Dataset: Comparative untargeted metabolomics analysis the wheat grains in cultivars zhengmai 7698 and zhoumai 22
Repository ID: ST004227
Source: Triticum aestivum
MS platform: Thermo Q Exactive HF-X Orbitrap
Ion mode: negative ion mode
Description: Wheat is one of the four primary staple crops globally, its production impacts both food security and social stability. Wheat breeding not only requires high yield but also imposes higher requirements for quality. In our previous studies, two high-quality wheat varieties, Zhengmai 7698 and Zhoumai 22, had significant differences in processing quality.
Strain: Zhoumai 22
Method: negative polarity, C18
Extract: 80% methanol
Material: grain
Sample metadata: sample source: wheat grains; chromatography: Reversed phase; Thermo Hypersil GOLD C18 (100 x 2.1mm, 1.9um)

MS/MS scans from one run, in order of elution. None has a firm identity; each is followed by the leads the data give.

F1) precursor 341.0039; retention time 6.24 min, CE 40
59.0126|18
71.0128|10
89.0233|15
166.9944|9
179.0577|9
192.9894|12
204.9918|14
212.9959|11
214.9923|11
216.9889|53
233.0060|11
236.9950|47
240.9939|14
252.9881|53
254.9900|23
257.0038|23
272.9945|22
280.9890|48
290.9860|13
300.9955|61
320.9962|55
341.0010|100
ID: Neutral losses: HF to 320.9962.

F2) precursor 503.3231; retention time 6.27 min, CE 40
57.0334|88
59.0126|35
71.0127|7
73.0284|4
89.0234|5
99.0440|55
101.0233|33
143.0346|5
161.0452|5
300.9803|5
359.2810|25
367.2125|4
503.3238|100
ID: Unknown.

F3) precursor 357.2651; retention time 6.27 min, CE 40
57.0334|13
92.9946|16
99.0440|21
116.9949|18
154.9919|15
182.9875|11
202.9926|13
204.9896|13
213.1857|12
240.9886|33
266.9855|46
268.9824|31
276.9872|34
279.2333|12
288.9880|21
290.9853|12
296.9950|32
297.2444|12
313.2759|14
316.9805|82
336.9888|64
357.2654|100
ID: No annotation. The spectrum may be mixed.

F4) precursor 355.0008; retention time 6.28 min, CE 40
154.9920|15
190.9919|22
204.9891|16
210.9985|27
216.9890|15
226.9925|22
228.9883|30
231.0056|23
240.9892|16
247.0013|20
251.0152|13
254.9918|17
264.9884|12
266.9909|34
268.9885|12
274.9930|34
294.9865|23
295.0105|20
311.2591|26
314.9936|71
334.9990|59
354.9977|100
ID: No annotation. The spectrum may be mixed.

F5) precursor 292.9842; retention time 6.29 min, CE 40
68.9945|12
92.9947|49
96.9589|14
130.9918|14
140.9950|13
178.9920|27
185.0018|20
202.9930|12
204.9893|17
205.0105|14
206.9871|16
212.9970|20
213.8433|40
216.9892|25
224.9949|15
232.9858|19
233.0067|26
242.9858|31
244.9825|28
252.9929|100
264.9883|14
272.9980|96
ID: No annotation. The spectrum may be mixed.

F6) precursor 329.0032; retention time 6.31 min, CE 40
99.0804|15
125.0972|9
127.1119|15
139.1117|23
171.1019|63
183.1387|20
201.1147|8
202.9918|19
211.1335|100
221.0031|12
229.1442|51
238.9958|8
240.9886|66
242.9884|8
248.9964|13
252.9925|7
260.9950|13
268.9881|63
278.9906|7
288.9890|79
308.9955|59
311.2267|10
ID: Neutral losses: HF to 308.9955. The spectrum may be mixed.

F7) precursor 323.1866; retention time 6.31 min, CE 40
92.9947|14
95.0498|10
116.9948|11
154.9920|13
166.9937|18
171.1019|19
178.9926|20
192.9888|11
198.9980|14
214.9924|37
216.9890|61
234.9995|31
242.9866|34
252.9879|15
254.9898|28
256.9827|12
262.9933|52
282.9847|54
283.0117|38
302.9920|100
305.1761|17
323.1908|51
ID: Tentative composition C18H27O5-. This ion alone may not settle the call. Much of the strong signal is not assigned to this ion. The spectrum may be mixed.

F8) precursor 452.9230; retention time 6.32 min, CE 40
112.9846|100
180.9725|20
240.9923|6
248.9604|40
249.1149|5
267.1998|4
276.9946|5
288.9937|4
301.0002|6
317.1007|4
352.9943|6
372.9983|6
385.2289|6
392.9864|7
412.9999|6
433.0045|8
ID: Probably not a sample metabolite as such: salt cluster ion, C7H7O14Na6-. A better scan would help confirm this. The spectrum may be mixed.

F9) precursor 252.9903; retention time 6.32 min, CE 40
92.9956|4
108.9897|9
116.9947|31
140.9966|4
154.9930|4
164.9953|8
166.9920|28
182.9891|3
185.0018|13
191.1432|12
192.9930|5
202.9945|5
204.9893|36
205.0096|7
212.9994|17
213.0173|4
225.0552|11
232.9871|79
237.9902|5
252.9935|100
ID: Probably not a sample metabolite as such: copper adduct ion, CuC9H11O3Na-. The spectrum may be mixed.

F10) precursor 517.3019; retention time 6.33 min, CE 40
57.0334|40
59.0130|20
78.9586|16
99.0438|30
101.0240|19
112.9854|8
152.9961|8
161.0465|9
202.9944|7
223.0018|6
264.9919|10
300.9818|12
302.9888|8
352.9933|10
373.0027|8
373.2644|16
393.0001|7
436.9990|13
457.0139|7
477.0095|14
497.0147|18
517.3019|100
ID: No confident match or formula. The spectrum may be mixed.

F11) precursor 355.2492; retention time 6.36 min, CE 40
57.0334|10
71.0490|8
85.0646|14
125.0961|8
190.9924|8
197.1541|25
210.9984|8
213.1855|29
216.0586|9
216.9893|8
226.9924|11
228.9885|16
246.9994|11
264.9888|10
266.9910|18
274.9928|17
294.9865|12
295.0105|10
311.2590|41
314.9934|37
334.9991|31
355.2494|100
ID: No annotation. The spectrum may be mixed.

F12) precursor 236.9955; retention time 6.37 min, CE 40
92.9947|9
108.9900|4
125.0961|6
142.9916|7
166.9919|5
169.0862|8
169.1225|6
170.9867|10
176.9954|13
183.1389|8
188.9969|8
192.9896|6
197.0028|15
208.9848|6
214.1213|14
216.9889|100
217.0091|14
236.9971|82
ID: Not annotated. The spectrum may be mixed.

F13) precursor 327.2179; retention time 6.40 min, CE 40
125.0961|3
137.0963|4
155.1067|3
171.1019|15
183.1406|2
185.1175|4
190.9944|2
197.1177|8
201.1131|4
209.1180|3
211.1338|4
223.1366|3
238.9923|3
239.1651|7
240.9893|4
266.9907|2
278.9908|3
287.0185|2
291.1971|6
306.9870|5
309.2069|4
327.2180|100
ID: Not annotated.

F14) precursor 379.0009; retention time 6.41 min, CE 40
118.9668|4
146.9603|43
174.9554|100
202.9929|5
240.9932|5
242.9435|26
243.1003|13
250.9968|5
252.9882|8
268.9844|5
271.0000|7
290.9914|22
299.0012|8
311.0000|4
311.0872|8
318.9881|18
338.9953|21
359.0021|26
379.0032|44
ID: Likely inorganic or metal-containing ion. A better scan would help confirm this. The spectrum may be mixed.

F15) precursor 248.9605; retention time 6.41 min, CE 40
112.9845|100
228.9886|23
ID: Probably not a sample metabolite as such: salt cluster ion, C4O4F6Na-.

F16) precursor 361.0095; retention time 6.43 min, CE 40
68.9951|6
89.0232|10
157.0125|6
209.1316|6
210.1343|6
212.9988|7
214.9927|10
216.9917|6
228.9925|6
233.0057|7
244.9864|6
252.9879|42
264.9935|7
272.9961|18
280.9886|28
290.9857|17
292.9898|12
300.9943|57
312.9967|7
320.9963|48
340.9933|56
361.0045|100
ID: Likely metal adduct ion. The spectrum may be mixed.

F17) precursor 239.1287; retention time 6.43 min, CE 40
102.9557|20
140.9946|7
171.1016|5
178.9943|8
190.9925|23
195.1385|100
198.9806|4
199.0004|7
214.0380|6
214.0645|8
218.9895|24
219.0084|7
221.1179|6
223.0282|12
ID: Likely formula C13H20O4 ([M-H]-, ion C13H19O4-). The spectrum may be mixed.
Annotated peaks: 195.1385 C12H19O2- (CO2 lost); 171.1016 C9H15O3- (C4H4O lost)

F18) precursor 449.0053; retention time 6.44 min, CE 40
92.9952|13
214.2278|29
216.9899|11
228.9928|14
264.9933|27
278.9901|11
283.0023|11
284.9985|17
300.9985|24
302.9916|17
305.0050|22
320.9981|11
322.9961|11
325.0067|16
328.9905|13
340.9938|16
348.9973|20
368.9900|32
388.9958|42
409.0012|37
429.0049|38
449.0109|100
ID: Likely metal adduct ion. The spectrum may be mixed.

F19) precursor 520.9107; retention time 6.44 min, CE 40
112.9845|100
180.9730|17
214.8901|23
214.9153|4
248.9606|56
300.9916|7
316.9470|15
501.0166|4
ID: Likely inorganic or metal-containing ion. The spectrum may be mixed.

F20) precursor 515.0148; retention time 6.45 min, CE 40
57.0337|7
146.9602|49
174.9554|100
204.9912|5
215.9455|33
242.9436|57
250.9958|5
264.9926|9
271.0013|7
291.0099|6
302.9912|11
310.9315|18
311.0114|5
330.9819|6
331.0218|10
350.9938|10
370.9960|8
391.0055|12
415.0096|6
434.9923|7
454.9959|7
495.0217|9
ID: Likely inorganic or metal-containing ion. A better scan would help confirm this. The spectrum may be mixed.

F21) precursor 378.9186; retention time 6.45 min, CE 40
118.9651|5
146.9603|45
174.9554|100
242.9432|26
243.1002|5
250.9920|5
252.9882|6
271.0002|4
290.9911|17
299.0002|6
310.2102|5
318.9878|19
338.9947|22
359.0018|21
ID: Likely inorganic or metal-containing ion. A better scan would help confirm this. The spectrum may be mixed.

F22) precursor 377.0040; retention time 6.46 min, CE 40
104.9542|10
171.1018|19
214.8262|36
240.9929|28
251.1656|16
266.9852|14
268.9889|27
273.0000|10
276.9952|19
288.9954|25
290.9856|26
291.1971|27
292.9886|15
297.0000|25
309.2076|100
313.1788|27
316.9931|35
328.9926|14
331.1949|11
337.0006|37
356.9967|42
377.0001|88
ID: Not annotated. The spectrum may be mixed.
